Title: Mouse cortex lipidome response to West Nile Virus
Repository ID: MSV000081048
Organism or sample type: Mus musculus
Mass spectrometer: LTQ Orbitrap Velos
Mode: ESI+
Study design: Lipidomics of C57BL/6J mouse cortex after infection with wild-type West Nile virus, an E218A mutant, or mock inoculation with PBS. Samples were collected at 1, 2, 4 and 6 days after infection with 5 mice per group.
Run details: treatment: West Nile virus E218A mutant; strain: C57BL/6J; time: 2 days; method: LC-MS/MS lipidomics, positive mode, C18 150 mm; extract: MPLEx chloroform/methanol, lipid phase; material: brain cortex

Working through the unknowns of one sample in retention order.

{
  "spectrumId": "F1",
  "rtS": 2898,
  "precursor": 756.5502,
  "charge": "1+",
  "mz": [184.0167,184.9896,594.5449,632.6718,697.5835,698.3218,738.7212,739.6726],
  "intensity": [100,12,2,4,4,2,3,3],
  "annotation": ["C7H7NO3P+","","","","","","",""]
}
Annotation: Probably PC 34:3, C42H78NO8P, as [M+H]+. This scan alone may not settle the call. Estimated probability 0.81.

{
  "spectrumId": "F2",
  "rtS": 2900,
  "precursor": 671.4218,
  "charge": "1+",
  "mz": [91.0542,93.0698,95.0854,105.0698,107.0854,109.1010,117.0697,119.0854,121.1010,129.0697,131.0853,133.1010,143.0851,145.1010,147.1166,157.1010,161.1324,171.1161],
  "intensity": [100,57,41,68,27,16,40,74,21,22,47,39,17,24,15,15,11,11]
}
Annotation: Formula candidates: C32H63O14+ 0.18. By mass alone: 171.1161 C13H15+, 161.1324 C12H17+, 157.1010 C12H13+, 147.1166 C11H15+, 145.1010 C11H13+, 143.0851 C11H11+, 133.1010 C10H13+, 131.0853 C10H11+, 129.0697 C10H9+, 121.1010 C9H13+, 119.0854 C9H11+, 117.0697 C9H9+, 109.1010 C8H13+, 107.0854 C8H11+, 105.0698 C8H9+, 95.0854 C7H11+, 93.0698 C7H9+, 91.0542 C7H7+. Often a marker: 91.0542 (benzyl or tropylium); isomers are possible.

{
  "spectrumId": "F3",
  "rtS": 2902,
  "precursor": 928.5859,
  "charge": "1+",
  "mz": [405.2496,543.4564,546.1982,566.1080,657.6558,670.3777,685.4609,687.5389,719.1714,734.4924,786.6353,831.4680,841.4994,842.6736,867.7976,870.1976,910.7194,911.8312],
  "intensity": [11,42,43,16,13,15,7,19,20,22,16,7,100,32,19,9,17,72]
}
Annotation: Best ion formula, uncertain: C49H87NO13P+. Another ion of the same compound would help confirm this.

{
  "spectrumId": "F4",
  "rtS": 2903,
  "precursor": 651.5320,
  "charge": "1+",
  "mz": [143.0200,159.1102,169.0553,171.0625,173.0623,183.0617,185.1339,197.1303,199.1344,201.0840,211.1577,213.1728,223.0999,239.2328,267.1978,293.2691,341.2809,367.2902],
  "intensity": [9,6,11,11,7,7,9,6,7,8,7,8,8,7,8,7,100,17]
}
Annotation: Best ion formula, uncertain: C43H71O4+. This scan alone may not settle the call.

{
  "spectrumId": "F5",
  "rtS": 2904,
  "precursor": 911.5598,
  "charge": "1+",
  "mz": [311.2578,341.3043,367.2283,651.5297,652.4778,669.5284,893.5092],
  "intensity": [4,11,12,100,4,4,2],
  "annotation": ["C19H35O3+","C21H41O3+","C24H31O3+","C36H76O7P+","","C39H73O8+",""]
}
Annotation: Likely formula C49H83O13P ([M+H]+, ion C49H84O13P+). This scan alone may not settle the call. Estimated probability 0.71.

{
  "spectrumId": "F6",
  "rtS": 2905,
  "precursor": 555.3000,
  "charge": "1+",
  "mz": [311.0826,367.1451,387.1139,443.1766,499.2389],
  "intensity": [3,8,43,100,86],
  "annotation": ["","C22H24O3P+","C24H20O3P+","C28H28O3P+","C32H36O3P+ (C4H8 lost)"]
}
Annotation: Likely formula C36H43O3P ([M+H]+, ion C36H44O3P+). Estimated probability 0.86.

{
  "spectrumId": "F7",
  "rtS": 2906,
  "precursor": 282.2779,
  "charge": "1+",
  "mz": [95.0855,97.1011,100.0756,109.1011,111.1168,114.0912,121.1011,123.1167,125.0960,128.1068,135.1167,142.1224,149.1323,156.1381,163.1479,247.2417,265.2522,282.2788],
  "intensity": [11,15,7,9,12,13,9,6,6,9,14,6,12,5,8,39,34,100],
  "annotation": ["C7H11+","C7H13+","C5H10NO+","C8H13+","C8H15+","C6H12NO+","C9H13+","C9H15+","C8H13O+","C7H14NO+","C10H15+","C8H16NO+","C11H17+","C9H18NO+","","C18H31+ (H2O + NH3 lost)","C18H33O+ (NH3 lost)","precursor"]
}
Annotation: A weak lead: FA 18:1 amide, C18H35NO, [M+H]+. Estimated probability 0.53.

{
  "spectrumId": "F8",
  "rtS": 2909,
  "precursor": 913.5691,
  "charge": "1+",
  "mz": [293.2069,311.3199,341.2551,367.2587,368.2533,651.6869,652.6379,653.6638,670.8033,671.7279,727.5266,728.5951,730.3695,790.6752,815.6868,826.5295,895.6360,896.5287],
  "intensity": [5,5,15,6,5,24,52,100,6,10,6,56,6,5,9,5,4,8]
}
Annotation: Best ion formula, uncertain: C49H84O13P+. The selected precursor is its M+2 isotope peak.

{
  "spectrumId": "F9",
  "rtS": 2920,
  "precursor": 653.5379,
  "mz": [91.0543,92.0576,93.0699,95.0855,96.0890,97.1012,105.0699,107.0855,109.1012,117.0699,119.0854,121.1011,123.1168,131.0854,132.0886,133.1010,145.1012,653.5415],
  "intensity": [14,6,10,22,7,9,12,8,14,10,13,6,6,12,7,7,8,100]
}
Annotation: By mass alone: 145.1012 C11H13+, 133.1010 C10H13+, 131.0854 C10H11+, 123.1168 C9H15+, 121.1011 C9H13+, 119.0854 C9H11+, 117.0699 C9H9+, 109.1012 C8H13+, 107.0855 C8H11+, 105.0699 C8H9+, 97.1012 C7H13+, 95.0855 C7H11+, 93.0699 C7H9+, 91.0543 C7H7+. Often a marker: 91.0543 (benzyl or tropylium); isomers are possible.

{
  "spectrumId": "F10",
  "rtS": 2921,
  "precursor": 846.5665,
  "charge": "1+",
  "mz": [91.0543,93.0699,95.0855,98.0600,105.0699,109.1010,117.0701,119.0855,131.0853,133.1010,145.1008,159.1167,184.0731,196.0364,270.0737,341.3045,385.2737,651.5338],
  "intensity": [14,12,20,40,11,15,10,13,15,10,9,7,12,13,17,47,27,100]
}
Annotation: By mass alone: 159.1167 C12H15+, 145.1008 C11H13+, 133.1010 C10H13+, 131.0853 C10H11+, 119.0855 C9H11+, 117.0701 C9H9+, 109.1010 C8H13+, 105.0699 C8H9+, 98.0600 C5H8NO+, 95.0855 C7H11+, 93.0699 C7H9+, 91.0543 C7H7+.

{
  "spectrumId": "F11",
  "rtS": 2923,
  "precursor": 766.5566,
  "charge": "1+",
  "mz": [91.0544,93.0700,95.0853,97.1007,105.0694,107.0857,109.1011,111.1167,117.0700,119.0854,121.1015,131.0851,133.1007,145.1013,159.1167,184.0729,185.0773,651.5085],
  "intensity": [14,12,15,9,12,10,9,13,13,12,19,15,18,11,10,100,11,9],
  "annotation": ["C7H7+","C7H9+","C7H11+","C7H13+","C8H9+","C8H11+","C8H13+","C8H15+","C9H9+","C9H11+","C9H13+","C10H11+","C10H13+","C11H13+","C12H15+","C5H15NO4P+","","C39H72O5P+"]
}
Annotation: Best ion formula, uncertain: C40H81NO10P+. This scan alone may not settle the call. Estimated probability 0.63.

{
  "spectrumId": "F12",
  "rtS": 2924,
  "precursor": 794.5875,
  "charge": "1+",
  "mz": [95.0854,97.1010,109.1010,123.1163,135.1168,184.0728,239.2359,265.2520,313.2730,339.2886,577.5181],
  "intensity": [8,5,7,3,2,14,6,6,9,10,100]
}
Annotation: By mass alone: 109.1010 C8H13+, 95.0854 C7H11+.

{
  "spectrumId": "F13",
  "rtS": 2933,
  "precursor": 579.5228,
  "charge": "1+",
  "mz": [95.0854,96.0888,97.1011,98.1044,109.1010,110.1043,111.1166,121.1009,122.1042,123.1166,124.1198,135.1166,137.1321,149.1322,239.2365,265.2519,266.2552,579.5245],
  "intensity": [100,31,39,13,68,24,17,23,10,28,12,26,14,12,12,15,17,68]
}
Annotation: Formula candidates: C39H67N2O+ 0.09. By mass alone: 149.1322 C11H17+, 137.1321 C10H17+, 135.1166 C10H15+, 123.1166 C9H15+, 121.1009 C9H13+, 111.1166 C8H15+, 109.1010 C8H13+, 97.1011 C7H13+, 95.0854 C7H11+.

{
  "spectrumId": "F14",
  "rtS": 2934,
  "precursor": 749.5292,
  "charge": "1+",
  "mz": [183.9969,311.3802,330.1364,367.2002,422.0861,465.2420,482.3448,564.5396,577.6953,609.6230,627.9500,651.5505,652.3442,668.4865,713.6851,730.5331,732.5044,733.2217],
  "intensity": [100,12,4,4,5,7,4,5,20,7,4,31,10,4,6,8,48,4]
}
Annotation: Best ion formula, uncertain: C40H78O10P+. This scan alone may not settle the call. Much of the strong signal is not assigned to this ion.

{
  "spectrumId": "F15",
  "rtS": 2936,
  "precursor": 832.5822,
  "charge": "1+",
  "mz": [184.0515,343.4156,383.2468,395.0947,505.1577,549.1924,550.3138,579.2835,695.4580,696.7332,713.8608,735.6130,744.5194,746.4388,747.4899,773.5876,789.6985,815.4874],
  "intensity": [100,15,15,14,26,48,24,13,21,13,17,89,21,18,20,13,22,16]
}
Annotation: A weak lead: PC 40:7, C48H82NO8P, [M+H]+.

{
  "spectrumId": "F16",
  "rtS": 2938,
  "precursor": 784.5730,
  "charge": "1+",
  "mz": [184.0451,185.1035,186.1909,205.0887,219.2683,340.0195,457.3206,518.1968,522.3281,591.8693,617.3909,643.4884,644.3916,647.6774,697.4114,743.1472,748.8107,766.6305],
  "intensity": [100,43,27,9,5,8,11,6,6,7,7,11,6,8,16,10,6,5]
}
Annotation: Best ion formula, uncertain: C44H81NO8P+. The selected precursor is its M+2 isotope peak.

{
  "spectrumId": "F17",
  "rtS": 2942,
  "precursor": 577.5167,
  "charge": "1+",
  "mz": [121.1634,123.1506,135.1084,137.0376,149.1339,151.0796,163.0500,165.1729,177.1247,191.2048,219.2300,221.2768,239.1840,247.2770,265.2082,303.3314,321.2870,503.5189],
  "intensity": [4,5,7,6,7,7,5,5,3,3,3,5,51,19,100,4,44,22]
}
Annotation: Best ion formula, uncertain: C37H69O4+.

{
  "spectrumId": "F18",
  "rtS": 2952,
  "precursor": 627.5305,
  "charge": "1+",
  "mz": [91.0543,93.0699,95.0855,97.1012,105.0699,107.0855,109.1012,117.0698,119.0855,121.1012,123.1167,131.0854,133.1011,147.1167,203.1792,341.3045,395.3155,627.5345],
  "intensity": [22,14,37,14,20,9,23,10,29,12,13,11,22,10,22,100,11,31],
  "annotation": ["C7H7+","C7H9+","C7H11+","C7H13+","C8H9+","C8H11+","C8H13+","C9H9+","C9H11+","C9H13+","C9H15+","C10H11+","C10H13+","C11H15+","C15H23+","C21H41O3+","C24H43O4+","precursor"]
}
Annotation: Best ion formula, uncertain: C41H71O4+.

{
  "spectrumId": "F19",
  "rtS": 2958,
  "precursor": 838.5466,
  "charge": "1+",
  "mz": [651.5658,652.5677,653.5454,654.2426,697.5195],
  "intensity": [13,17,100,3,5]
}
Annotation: Composition C46H79NO10P+; not identified further. The selected precursor is its M+2 isotope peak.

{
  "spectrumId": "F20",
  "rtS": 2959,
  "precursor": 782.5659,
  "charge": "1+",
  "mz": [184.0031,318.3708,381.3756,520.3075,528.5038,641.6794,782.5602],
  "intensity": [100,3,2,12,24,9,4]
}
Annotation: Likely formula C44H80NO8P ([M+H]+, ion C44H81NO8P+). Estimated probability 0.77.

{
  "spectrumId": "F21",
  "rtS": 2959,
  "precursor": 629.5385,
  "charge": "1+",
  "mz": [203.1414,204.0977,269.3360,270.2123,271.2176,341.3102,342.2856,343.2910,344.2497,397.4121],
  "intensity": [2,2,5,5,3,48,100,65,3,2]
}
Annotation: Best ion formula, uncertain: C41H71O4+. The selected precursor is its M+2 isotope peak.

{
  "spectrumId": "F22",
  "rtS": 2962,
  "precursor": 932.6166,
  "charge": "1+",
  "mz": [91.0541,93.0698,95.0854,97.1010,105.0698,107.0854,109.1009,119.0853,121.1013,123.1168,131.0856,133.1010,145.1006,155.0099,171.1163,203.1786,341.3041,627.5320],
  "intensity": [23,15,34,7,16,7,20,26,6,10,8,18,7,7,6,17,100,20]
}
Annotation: By mass alone: 171.1163 C13H15+, 145.1006 C11H13+, 133.1010 C10H13+, 131.0856 C10H11+, 123.1168 C9H15+, 121.1013 C9H13+, 119.0853 C9H11+, 109.1009 C8H13+, 107.0854 C8H11+, 105.0698 C8H9+, 97.1010 C7H13+, 95.0854 C7H11+, 93.0698 C7H9+, 91.0541 C7H7+. Often a marker: 91.0541 (benzyl or tropylium); isomers are possible.

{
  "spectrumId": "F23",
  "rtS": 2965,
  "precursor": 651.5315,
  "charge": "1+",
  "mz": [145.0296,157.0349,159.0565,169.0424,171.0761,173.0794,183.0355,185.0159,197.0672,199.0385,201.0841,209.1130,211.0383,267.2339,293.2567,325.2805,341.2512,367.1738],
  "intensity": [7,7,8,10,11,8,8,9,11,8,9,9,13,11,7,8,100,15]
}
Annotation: Composition C43H71O4+; not identified further. This scan alone may not settle the call. Much of the strong signal is not assigned to this ion.

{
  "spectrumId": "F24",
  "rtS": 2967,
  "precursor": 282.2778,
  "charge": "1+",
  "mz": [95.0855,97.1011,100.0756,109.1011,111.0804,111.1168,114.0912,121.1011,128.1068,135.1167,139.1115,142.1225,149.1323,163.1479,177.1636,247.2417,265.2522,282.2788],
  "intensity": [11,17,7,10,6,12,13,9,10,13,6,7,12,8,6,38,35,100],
  "annotation": ["C7H11+","C7H13+","C5H10NO+","C8H13+","C7H11O+","C8H15+","C6H12NO+","C9H13+","C7H14NO+","C10H15+","C9H15O+","C8H16NO+","C11H17+","","","C18H31+ (H2O + NH3 lost)","C18H33O+ (NH3 lost)","precursor"]
}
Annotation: A weak lead: FA 18:1 amide, C18H35NO, [M+H]+. Estimated probability 0.53.

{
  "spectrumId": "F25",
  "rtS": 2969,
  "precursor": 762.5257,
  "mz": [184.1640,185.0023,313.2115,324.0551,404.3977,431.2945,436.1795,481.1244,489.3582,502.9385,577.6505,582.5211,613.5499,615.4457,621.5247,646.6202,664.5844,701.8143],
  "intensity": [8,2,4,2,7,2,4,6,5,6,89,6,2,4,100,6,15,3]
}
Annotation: Composition C40H77NO10P+; not identified further. This scan alone may not settle the call.
